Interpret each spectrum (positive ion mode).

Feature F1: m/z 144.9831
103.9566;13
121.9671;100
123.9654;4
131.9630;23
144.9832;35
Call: Best ion formula, uncertain: C5H2N2NaS+. The call may need more than this one scan. Much of the strong signal is not assigned to this ion. Observed at 8.6 min.

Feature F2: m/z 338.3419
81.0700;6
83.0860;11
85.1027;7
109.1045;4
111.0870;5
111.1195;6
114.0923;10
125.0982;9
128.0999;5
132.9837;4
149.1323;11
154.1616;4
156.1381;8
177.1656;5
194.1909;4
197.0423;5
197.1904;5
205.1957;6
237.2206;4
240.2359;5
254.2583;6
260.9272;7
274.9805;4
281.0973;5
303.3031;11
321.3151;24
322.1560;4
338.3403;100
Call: No annotation. Observed at 8.6 min.

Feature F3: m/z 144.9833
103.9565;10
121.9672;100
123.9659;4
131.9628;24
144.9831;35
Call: Best ion formula, uncertain: C5H2N2NaS+. The call may need more than this one scan. Much of the strong signal is not assigned to this ion. Observed at 8.6 min.

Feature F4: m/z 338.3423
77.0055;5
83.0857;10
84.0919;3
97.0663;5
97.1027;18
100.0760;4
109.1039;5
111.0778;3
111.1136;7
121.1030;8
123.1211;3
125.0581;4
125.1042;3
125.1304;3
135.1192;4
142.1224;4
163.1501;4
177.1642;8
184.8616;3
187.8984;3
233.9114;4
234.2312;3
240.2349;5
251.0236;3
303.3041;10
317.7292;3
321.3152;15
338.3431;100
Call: Likely the lipid FA 22:1 amide (C22H43NO, [M+H]+). Observed at 8.6 min.

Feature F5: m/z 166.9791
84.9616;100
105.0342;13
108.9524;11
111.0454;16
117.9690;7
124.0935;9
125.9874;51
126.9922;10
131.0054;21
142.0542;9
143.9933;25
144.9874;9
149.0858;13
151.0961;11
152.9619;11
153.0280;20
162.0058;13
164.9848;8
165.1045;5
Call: Likely iron adduct ion: FeC6H7O2+. This scan alone may not settle the call. (p = 0.88). Observed at 8.5 min.

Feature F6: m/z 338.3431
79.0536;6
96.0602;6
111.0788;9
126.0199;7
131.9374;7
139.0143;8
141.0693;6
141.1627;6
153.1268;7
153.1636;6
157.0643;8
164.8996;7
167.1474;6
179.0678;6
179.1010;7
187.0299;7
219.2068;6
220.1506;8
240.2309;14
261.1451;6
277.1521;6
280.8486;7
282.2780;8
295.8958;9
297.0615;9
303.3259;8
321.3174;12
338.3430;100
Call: The ion is C22H44NO+. This scan alone may not settle the call. Observed at 8.5 min.

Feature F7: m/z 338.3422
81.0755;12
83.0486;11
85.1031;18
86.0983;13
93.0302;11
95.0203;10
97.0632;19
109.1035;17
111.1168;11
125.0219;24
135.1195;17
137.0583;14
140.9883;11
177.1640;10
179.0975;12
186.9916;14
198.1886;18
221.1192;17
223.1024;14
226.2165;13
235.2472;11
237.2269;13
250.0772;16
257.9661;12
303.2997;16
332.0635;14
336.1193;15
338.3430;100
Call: The ion is C22H44NO+. This scan alone may not settle the call. Much of the strong signal is not assigned to this ion. Observed at 8.5 min.

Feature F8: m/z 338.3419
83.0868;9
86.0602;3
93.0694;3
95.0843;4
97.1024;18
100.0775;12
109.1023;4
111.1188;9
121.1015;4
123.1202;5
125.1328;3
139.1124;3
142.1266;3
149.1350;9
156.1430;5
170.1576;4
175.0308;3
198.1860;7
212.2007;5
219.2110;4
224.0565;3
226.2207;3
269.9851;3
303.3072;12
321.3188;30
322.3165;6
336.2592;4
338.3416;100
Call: Losses from the precursor: NH3 to 321.3188, H2O + NH3 to 303.3072. Observed at 8.6 min.

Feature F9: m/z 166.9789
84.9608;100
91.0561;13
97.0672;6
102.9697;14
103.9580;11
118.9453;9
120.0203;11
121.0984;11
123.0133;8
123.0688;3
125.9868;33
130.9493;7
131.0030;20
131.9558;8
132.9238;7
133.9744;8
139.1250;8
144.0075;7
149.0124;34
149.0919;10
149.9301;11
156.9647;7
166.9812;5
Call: Likely iron adduct ion: FeC6H7O2+. (p = 0.64). Observed at 8.4 min.

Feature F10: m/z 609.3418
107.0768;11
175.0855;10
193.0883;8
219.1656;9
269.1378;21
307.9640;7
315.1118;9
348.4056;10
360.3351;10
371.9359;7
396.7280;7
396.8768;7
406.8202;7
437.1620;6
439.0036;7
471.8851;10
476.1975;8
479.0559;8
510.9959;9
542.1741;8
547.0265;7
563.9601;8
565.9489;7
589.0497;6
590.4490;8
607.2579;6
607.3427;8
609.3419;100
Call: Not annotated. Observed at 8.7 min.

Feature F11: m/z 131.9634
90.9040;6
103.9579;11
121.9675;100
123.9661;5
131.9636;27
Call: Reads as inorganic or metal-containing ion. (p = 0.80). Observed at 8.4 min.

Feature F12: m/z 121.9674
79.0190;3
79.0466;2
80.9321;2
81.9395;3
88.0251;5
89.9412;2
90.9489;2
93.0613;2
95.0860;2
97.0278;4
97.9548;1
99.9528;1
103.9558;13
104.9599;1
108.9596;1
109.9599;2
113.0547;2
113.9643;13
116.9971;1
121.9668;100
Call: Reads as inorganic or metal-containing ion. (p = 0.80). Observed at 8.4 min.

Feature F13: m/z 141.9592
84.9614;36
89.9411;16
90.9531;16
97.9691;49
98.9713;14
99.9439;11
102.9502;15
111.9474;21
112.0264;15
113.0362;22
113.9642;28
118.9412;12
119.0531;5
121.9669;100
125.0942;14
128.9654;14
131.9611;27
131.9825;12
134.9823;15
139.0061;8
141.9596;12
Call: Reads as inorganic or metal-containing ion. (p = 0.65). Observed at 8.5 min.

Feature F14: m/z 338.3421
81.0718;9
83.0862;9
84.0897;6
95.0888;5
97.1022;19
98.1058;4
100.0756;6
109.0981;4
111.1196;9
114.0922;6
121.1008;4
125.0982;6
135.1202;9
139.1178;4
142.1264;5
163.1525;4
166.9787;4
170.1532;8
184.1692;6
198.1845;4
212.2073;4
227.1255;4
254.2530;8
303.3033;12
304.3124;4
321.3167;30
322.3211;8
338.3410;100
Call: Unknown. Observed at 8.6 min.

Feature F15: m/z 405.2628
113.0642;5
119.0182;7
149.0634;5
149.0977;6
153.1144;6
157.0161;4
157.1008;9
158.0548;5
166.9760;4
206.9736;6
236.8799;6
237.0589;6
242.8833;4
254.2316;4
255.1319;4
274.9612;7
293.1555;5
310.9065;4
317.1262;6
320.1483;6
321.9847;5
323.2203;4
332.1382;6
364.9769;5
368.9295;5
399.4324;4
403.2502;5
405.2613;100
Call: Unknown. Observed at 8.7 min.

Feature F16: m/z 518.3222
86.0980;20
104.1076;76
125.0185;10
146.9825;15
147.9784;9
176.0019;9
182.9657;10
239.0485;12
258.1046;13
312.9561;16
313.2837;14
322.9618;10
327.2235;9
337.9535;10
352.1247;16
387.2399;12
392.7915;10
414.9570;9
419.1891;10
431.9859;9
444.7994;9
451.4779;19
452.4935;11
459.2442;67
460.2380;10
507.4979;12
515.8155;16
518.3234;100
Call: Likely the lipid LPC 16:0 (C24H50NO7P, [M+Na]+). Observed at 8.4 min.

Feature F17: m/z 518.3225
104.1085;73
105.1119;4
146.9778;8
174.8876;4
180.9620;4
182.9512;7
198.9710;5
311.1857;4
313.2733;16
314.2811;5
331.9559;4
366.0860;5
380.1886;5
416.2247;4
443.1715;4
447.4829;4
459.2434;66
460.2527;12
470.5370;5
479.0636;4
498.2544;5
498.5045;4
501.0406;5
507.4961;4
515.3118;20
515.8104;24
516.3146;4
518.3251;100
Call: Tentatively the lipid LPC 16:0 (C24H50NO7P, [M+Na]+). Observed at 8.4 min.

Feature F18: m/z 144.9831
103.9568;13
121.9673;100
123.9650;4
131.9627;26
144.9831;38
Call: Reads as inorganic or metal-containing ion. This scan alone may not settle the call. (p = 0.53). Observed at 8.5 min.

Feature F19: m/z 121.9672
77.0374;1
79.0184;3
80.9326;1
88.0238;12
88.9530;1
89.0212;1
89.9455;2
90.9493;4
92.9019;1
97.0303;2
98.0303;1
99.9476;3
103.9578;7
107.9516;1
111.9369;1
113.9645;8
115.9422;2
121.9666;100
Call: Reads as inorganic or metal-containing ion. (p = 0.80). Observed at 8.5 min.

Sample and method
Sample origin: Mus musculus
MS platform: maXis 4G
Preparation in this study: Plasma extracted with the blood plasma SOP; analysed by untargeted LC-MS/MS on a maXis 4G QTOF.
Group: germ-free mouse
Project: Nobel twin study blood plasma
